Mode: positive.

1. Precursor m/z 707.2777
# big peaks [50-100%]
365.139
# mid-size peaks [15-50%]
367.150 366.137
# small peaks [0-15%]
705.741 665.412 603.432 537.385 499.791 469.271 467.315 434.259 422.218 409.192 387.014 299.346 285.178 281.123 [C11H21O8+] 267.000 227.128 223.133 195.144 145.102 [C11H13+]
Call: [2M+Na]+ of C20H22O5; a weak lead is Di(propylene glycol) dibenzoate, CC(COCC(C)OC(=O)c1ccccc1)OC(=O)c1ccccc1 or something close to it. Another ion of the same compound would help confirm this. (p = 0.52). Observed at 6.0 min.

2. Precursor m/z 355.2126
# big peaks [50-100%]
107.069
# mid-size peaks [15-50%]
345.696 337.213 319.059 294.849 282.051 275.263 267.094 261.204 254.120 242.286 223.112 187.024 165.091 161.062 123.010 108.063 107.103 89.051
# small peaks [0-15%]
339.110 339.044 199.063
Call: Best ion formula, uncertain: C16H35O6S+. This scan alone may not settle the call. Much of the strong signal is not assigned to this ion. Observed at 6.0 min.

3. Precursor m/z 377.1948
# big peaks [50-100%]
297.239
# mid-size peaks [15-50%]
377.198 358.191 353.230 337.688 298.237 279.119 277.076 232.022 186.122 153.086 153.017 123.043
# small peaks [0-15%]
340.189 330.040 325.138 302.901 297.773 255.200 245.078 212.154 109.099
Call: The ion is C16H34NaO6S+. This scan alone may not settle the call. Observed at 6.1 min.

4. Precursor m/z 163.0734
# big peaks [50-100%]
163.076 [precursor] 105.033 [C7H5O+ (C3H6O lost)]
# small peaks [0-15%]
138.992 84.968 78.040
Call: Likely formula C10H10O2 ([M+H]+, ion C10H11O2+). This scan alone may not settle the call. (p = 0.79). Observed at 6.1 min.
Structure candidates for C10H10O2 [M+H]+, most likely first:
  28% Allyl benzoate, C=CCOC(=O)c1ccccc1
  8% Benzoylacetone, CC(=O)CC(=O)c1ccccc1
  7% 1-(7-methoxycyclohepta-1,3,4,6-tetraen-1-yl)ethanone, COC1=CC=C=CC=C1C(C)=O
  57% not listed

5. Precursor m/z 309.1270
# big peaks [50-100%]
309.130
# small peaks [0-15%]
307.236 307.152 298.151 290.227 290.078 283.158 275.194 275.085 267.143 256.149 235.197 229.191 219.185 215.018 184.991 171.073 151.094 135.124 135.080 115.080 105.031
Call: Best ion formula, uncertain: C14H22NaO6+. Another ion of the same compound would help confirm this. Observed at 6.1 min.

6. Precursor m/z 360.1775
# big peaks [50-100%]
163.075 [C10H11O2+]
# mid-size peaks [15-50%]
164.077 105.031
# small peaks [0-15%]
358.252 323.223 319.052 313.100 301.102 299.984 297.189 283.149 263.148 221.120 215.024 214.126 201.012 163.870 163.152 162.895 155.106 [C9H15O2+] 148.980 106.041
Call: Best ion formula, uncertain: C20H26NO5+. Class: Benzene and substituted derivatives. (p = 0.65). Observed at 6.1 min.

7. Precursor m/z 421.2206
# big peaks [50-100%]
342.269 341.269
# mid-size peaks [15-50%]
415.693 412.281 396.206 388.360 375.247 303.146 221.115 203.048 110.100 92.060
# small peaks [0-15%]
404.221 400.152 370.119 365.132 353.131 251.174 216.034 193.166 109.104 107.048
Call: Best ion formula, uncertain: C18H38NaO7S+. This scan alone may not settle the call. Much of the strong signal is not assigned to this ion. Observed at 6.1 min.

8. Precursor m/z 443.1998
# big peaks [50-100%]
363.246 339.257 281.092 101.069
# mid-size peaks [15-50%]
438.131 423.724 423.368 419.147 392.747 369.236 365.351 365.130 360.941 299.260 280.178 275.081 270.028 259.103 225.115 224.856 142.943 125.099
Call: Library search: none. No confident formula. Losses from the precursor: SO3 to 363.246. By mass alone: 101.069 C4H9N2O+. Observed at 6.2 min.

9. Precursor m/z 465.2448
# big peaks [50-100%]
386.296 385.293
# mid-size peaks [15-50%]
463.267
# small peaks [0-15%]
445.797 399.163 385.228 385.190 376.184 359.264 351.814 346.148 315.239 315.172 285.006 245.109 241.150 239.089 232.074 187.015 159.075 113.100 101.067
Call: Best ion formula, uncertain: C20H42NaO8S+. Another ion of the same compound would help confirm this. Much of the strong signal is not assigned to this ion. Observed at 6.2 min.

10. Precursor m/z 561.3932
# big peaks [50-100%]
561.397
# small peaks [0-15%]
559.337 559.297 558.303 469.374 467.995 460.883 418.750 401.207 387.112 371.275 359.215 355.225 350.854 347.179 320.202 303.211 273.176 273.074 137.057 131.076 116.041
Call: Best ion formula, uncertain: C28H58NaO9+. Another ion of the same compound would help confirm this. Observed at 6.3 min.

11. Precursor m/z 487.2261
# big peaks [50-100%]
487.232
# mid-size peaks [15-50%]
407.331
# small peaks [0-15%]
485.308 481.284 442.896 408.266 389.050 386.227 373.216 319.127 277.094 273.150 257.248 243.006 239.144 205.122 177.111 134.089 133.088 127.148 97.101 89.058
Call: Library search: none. No confident formula. By mass alone: 127.148 C9H19+, 97.101 C7H13+, 89.058 C4H9O2+. Observed at 6.3 min.

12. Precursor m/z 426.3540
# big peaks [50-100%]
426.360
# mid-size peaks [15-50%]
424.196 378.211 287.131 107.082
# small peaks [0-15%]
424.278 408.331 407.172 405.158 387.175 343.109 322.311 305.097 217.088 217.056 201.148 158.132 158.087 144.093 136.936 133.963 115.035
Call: Best ion formula, uncertain: C25H48NO4+. This scan alone may not settle the call. Observed at 6.3 min.

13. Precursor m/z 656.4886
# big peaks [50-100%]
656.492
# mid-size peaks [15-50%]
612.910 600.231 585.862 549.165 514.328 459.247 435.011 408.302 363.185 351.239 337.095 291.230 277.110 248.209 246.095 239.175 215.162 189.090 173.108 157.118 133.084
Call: Best ion formula, uncertain: C33H70NO11+. This scan alone may not settle the call. Much of the strong signal is not assigned to this ion. Observed at 6.3 min.

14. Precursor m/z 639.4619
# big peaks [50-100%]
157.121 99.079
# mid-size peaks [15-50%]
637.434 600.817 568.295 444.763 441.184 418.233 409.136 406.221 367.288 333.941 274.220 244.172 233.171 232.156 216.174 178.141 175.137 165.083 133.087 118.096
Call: Best ion formula, uncertain: C33H67O11+. This scan alone may not settle the call. Much of the strong signal is not assigned to this ion. Observed at 6.3 min.

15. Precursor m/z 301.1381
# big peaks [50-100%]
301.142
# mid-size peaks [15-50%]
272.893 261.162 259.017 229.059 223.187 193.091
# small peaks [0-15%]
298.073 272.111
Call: Best ion formula, uncertain: C16H22NaO4+. This scan alone may not settle the call. Much of the strong signal is not assigned to this ion. Observed at 6.3 min.

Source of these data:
Mass spectrometer: maXis
Sample: method: reverse phase C18, positive ESI, Maxis Impact II; run type: pooled QC
Title: Lululemon clothes study
MassIVE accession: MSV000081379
